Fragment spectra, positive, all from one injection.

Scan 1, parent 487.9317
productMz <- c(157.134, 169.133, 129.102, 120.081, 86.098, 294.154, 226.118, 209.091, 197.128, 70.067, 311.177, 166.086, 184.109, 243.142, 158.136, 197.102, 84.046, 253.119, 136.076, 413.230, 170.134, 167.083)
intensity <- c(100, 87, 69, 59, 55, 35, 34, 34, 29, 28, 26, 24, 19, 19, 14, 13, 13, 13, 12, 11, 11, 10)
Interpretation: By mass alone: 120.081 C8H10N+, 86.098 C5H12N+. Commonly read as 120.081 (phenylalanine immonium), 86.098 (leucine or isoleucine immonium), though other structures fit. Formula: undetermined. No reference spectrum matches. Observed at 3.7 min.

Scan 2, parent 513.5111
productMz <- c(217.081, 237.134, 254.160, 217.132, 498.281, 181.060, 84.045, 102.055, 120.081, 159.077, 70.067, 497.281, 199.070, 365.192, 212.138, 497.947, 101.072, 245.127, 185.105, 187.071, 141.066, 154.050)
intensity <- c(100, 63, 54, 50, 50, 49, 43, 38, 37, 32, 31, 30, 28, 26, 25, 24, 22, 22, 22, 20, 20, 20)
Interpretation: By mass alone: 159.077 C6H11N2O3+, 141.066 C6H9N2O2+, 120.081 C8H10N+, 102.055 C4H8NO2+, 101.072 C4H9N2O+, 84.045 C4H6NO+. Commonly read as 120.081 (phenylalanine immonium), 84.045 (glutamate or glutamine fragment), though other structures fit. Formula: undetermined. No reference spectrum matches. Observed at 3.7 min.

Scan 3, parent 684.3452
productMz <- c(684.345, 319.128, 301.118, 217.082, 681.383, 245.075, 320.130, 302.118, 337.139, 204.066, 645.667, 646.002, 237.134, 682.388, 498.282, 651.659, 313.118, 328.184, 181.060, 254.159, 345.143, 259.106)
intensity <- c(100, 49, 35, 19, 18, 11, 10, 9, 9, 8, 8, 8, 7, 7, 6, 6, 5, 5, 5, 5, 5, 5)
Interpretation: Formula: undetermined. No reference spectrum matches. Observed at 3.7 min.

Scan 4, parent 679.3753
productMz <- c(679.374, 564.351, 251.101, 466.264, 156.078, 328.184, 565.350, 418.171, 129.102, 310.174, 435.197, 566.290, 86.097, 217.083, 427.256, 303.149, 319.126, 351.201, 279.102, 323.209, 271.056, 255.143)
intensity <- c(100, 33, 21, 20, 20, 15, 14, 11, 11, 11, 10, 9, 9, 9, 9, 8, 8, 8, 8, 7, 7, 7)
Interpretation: By mass alone: 86.097 C5H12N+. Commonly read as 86.097 (leucine or isoleucine immonium), though other structures fit. Formula: undetermined. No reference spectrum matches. Observed at 3.8 min.

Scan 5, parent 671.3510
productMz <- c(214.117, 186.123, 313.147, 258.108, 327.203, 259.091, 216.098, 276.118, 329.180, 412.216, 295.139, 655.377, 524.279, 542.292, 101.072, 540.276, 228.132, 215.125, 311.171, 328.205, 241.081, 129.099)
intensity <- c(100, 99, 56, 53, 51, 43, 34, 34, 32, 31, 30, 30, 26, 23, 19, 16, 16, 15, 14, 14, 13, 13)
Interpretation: By mass alone: 101.072 C4H9N2O+. Formula: undetermined. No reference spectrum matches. Observed at 3.8 min.

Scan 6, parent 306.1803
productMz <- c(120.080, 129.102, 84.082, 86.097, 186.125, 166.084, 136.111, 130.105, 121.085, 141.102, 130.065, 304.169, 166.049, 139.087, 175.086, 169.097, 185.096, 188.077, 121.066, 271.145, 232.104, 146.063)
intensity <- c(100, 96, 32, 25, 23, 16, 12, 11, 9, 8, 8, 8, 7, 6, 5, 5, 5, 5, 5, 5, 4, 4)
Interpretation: By mass alone: 130.065 C9H8N+, 86.097 C5H12N+. Commonly read as 86.097 (leucine or isoleucine immonium), though other structures fit. Formula: undetermined. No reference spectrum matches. Observed at 3.9 min.

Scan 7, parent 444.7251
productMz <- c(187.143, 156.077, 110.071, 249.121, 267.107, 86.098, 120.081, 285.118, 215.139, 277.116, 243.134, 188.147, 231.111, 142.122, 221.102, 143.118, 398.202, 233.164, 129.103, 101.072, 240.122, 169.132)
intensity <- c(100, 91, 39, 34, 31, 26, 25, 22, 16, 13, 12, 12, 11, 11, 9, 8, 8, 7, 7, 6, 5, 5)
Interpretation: By mass alone: 156.077 C6H10N3O2+, 129.103 C6H13N2O+, 120.081 C8H10N+, 101.072 C4H9N2O+, 86.098 C5H12N+. Commonly read as 120.081 (phenylalanine immonium), 86.098 (leucine or isoleucine immonium), though other structures fit. Formula: undetermined. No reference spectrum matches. Observed at 3.9 min.

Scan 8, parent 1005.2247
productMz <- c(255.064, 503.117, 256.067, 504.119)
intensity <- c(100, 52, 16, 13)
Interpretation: Tentative composition C48H45O24+. Another ion of the same compound would help confirm this. Observed at 3.9 min.

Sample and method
Source given for the study: food metagenome
Instrument: maXis
This injection: method: C18 reverse phase UHPLC, ESI positive, Bruker maXis impact HD; extract: ethanol-water (19:1); setting: solid material, frozen; food category: food_source_plant; material: Tempeh_fermented_soybean_product
Dataset: GFOP - Food - Beverage - Data set 1
Tags: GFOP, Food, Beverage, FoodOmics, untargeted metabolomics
